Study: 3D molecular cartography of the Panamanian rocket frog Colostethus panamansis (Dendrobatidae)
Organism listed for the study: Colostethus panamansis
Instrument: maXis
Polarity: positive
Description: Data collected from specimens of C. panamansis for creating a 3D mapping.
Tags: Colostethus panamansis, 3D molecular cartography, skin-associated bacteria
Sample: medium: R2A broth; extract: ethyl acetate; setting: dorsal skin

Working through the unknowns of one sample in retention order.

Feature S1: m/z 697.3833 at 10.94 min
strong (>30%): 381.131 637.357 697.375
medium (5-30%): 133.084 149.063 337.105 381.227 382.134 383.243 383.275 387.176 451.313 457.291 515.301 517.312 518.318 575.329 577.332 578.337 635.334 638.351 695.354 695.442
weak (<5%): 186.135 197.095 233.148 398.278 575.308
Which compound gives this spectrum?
Losses from the precursor: C2H4O2 to 637.357.

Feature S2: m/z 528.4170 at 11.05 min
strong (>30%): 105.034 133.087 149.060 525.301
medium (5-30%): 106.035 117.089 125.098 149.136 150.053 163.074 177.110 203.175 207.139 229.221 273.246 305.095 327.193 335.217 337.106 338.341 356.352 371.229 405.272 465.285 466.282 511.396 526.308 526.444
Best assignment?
Ion formula probably C26H58NO9+. A better scan would help confirm this.
Ranked candidates for C26H54O9 [M+NH4]+: CCCCCCCCCCOCCOCCOCCOCCOCCOCCOCCOCCO 0.28 | something else 0.72
Assigned peaks: 105.034 C7H5O+ | 117.089 C6H13O2+ | 133.087 C6H13O3+ | 149.060 C9H9O2+ | 163.074 C10H11O2+ | 177.110 C8H17O4+ | 207.139 C13H19O2+ | 371.229 C16H35O9+

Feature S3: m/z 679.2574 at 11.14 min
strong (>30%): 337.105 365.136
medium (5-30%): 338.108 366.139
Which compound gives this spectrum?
Candidate ion formulas, none certain: C33H43O15+, score 0.32; C28H43N2O17+, score 0.09.

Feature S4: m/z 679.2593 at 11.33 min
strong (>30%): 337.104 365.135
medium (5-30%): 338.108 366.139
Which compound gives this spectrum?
Candidate ion formulas, none certain: C33H43O15+, score 0.44; C31H44NaO15+, score 0.10.

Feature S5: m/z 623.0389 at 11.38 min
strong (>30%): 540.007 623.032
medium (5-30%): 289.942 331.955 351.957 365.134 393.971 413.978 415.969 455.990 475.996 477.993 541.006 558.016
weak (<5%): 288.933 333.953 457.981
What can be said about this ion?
Reads as inorganic or metal-containing ion. A better scan would help confirm this.

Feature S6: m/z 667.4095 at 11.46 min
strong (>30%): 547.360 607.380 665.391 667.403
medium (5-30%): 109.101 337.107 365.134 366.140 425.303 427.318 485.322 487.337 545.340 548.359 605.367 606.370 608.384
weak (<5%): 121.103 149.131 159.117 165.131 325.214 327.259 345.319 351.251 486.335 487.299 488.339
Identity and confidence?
By mass alone: 121.103 C9H13+.

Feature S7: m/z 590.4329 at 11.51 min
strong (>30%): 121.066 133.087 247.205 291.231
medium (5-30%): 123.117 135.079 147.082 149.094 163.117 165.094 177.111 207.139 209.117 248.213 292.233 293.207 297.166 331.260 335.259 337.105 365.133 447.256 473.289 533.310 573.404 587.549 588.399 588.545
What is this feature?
[M+NH4]+ of C31H56O9; best candidate, uncertain: CCCCCCCCCc1ccc(OCCOCCOCCOCCOCCOCCOCCOCCO)cc1. A better scan would help confirm this.
Ranked candidates for C31H56O9 [M+NH4]+: CCCCCCCCCc1ccc(OCCOCCOCCOCCOCCOCCOCCOCCO)cc1 0.60 | something else 0.40
Assigned peaks: 121.066 C8H9O+ | 123.117 C9H15+ | 135.079 C9H11O+ | 147.082 C10H11O+ | 149.094 C10H13O+ | 207.139 C13H19O2+ | 209.117 C12H17O3+ | 247.205 C17H27O+ | 291.231 C19H31O2+ | 447.256 C22H39O9+ | 573.404 C31H57O9+

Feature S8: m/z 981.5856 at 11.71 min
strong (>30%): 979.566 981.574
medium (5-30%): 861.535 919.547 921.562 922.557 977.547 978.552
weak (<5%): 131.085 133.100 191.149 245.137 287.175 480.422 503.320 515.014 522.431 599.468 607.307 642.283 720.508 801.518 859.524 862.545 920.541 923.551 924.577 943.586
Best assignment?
Losses from the precursor: C2H4O2 to 921.562, C6H12O6 to 801.518.
